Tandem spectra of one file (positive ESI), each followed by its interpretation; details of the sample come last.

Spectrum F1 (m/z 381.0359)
100.022;225  101.025;50
102.017;119  114.967;92 [C4H3S2+]
234.004;1000 [C11H8NOS2+]  261.999;209 [C12H8NO2S2+]
363.121;22  381.036;817 [precursor]
Best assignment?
Ion formula probably C19H13N2O3S2+. Confidence 0.67. Elutes at 341 s.

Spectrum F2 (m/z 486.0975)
100.021;962 [C4H6NS+]  137.005;152 [C7H5OS+]
178.032;36  180.048;103 [C9H10NOS+]
190.032;89 [C10H8NOS+]  191.040;70
192.048;262 [C10H10NOS+]  208.043;434 [C10H10NO2S+]
219.059;35  222.004;1000 [C10H8NOS2+]
279.062;377 [C13H15N2OS2+]
What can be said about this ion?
Ion formula probably C23H24N3O3S3+. Confidence 0.64. Elutes at 345 s.

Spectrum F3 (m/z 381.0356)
114.967;75 [C4H3S2+]  234.004;1000 [C11H8NOS2+]
261.999;238 [C12H8NO2S2+]  381.036;753 [precursor]
Which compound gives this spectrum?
Ion formula probably C19H13N2O3S2+. Confidence 0.67. Elutes at 347 s.

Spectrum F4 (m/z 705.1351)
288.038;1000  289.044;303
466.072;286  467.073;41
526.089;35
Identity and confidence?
Tentative formulas, best first: C18H34N4O23P+, score 0.09. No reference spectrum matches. Elutes at 349 s.

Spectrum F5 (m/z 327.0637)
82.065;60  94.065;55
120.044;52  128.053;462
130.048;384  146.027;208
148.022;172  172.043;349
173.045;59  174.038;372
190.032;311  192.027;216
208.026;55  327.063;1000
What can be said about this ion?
Fragments with one fitting formula: 94.065 C6H8N+, 82.065 C5H8N+. No confident formula. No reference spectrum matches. Elutes at 365 s.

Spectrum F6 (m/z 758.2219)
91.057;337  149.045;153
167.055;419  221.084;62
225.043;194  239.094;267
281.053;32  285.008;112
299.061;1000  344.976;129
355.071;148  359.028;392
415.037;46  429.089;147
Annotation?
Likely siloxane background ion. Confidence 0.95. Elutes at 370 s.

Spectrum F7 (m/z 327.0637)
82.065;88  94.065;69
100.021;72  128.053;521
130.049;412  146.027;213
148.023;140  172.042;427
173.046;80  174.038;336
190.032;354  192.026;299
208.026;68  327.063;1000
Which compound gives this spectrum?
Fragments with one fitting formula: 94.065 C6H8N+, 82.065 C5H8N+. No confident formula. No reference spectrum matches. Elutes at 384 s.

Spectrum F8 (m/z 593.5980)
309.326;285 [C20H41N2+]  310.310;1000 [C20H40NO+]
327.336;230 [C20H43N2O+]  593.592;53 [precursor]
What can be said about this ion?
[M+H]+ of C38H76N2O2; probably CCCCCCCCCCCCCCCCCC(=O)NCCNC(=O)CCCCCCCCCCCCCCCCC or a near isomer. Confidence 0.75. Elutes at 423 s.
Structure candidates for C38H76N2O2 [M+H]+, most likely first: 0.75 CCCCCCCCCCCCCCCCCC(=O)NCCNC(=O)CCCCCCCCCCCCCCCCC; 0.25 other

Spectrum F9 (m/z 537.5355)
253.265;37  254.247;166 [C16H32NO+]
271.274;34  281.295;256 [C18H37N2+]
282.279;1000 [C18H36NO+]  299.305;141 [C18H39N2O+]
309.325;39  310.310;140 [C20H40NO+]
537.534;52 [precursor]
What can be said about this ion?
Tentatively N-[2-(hexadecanoylamino)ethyl]hexadecanamide, CCCCCCCCCCCCCCCC(=O)NCCNC(=O)CCCCCCCCCCCCCCC or a related isomer (C34H68N2O2, [M+H]+). Confidence 0.57. Elutes at 423 s.
Structure candidates for C34H68N2O2 [M+H]+, most likely first: 0.57 N-[2-(hexadecanoylamino)ethyl]hexadecanamide, CCCCCCCCCCCCCCCC(=O)NCCNC(=O)CCCCCCCCCCCCCCC; 0.04 CCCCCCCCCCCCCCCCCC(=O)NCCNC(=O)CCCCCCCCCCCCC (in silico); 0.39 other

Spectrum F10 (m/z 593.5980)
309.326;239 [C20H41N2+]  310.310;1000 [C20H40NO+]
327.337;151 [C20H43N2O+]  593.597;39 [precursor]
Identity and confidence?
[M+H]+ of C38H76N2O2; probably CCCCCCCCCCCCCCCCCC(=O)NCCNC(=O)CCCCCCCCCCCCCCCCC or a near isomer. Confidence 0.75. Elutes at 428 s.
Structure candidates for C38H76N2O2 [M+H]+, most likely first: 0.75 CCCCCCCCCCCCCCCCCC(=O)NCCNC(=O)CCCCCCCCCCCCCCCCC; 0.25 other

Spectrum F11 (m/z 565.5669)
281.294;266 [C18H37N2+]  282.247;30
282.278;924 [C18H36NO+]  299.305;174 [C18H39N2O+]
309.291;23  309.325;260 [C20H41N2+]
310.310;1000 [C20H40NO+]  327.337;206 [C20H43N2O+]
565.566;92 [precursor]
What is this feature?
[M+H]+ of C36H72N2O2; probably N-[2-(hexadecanoylamino)ethyl]octadecanamide, CCCCCCCCCCCCCCCCCC(=O)NCCNC(=O)CCCCCCCCCCCCCCC or a near isomer. Confidence 0.73. Elutes at 434 s.
Structure candidates for C36H72N2O2 [M+H]+, most likely first: 0.73 N-[2-(hexadecanoylamino)ethyl]octadecanamide, CCCCCCCCCCCCCCCCCC(=O)NCCNC(=O)CCCCCCCCCCCCCCC; 0.27 other

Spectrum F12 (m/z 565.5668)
281.295;234 [C18H37N2+]  282.279;1000 [C18H36NO+]
299.305;177 [C18H39N2O+]  309.326;282 [C20H41N2+]
310.310;956 [C20H40NO+]  327.337;144 [C20H43N2O+]
565.565;103 [precursor]
What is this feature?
[M+H]+ of C36H72N2O2; probably N-[2-(hexadecanoylamino)ethyl]octadecanamide, CCCCCCCCCCCCCCCCCC(=O)NCCNC(=O)CCCCCCCCCCCCCCC or a near isomer. Likely class: Fatty Acyls. Confidence 0.73. Elutes at 445 s.
Structure candidates for C36H72N2O2 [M+H]+, most likely first: 0.73 N-[2-(hexadecanoylamino)ethyl]octadecanamide, CCCCCCCCCCCCCCCCCC(=O)NCCNC(=O)CCCCCCCCCCCCCCC; 0.27 other

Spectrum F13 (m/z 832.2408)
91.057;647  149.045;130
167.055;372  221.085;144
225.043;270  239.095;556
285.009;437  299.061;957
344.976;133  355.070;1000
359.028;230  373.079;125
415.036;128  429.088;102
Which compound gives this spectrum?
Likely siloxane background ion. Confidence 0.95. Elutes at 458 s.

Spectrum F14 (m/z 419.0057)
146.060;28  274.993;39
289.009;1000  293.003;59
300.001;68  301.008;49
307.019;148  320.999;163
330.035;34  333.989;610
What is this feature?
Reads as iron adduct ion (FeC17H15O9+). Confidence 0.53. Elutes at 464 s.

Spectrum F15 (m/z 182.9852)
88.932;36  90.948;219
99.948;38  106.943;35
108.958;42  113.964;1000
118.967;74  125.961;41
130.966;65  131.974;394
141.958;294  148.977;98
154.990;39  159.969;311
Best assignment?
Likely inorganic or metal-containing ion. Confidence 0.80. Elutes at 464 s.

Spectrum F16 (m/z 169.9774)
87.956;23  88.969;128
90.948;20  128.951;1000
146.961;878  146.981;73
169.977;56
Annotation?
Likely inorganic or metal-containing ion. Confidence 0.80. Elutes at 470 s.

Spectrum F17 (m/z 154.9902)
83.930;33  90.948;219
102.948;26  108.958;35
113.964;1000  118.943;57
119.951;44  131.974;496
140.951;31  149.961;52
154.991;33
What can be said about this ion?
Likely inorganic or metal-containing ion. Confidence 0.80. Elutes at 471 s.

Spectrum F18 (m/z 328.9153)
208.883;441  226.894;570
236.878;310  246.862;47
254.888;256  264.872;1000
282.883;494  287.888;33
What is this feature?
Likely inorganic or metal-containing ion. Confidence 0.80. Elutes at 471 s.

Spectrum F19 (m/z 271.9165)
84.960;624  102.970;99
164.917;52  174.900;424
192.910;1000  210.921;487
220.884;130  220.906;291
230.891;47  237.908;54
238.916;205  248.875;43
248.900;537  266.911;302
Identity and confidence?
Likely inorganic or metal-containing ion. Confidence 0.80. Elutes at 471 s.

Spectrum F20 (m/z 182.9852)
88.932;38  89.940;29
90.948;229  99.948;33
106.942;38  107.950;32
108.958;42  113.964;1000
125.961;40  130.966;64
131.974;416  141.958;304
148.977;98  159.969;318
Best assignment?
Reads as iron adduct ion (FeC5H7N2O2+). Confidence 0.91. Elutes at 475 s.

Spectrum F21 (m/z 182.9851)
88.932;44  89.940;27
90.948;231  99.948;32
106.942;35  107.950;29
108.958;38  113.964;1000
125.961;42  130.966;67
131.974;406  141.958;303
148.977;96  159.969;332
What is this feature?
Likely inorganic or metal-containing ion. Confidence 0.80. Elutes at 480 s.

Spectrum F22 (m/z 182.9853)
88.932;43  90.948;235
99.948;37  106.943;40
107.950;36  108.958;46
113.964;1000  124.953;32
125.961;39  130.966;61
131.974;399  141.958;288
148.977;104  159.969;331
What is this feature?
Likely inorganic or metal-containing ion. Confidence 0.80. Elutes at 485 s.

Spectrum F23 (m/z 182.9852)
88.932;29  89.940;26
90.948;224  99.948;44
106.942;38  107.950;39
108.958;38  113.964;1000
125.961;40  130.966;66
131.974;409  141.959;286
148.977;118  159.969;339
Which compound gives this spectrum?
Likely inorganic or metal-containing ion. Confidence 0.80. Elutes at 490 s.

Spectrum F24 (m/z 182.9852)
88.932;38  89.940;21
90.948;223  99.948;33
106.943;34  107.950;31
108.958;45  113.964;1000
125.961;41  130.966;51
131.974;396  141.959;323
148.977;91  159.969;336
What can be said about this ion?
Likely inorganic or metal-containing ion. Confidence 0.80. Elutes at 496 s.

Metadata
Species: Pseudomonas
Mass spectrometer: Q Exactive
Fraction: 7
Dataset: Fractions Pseudomonas
Repository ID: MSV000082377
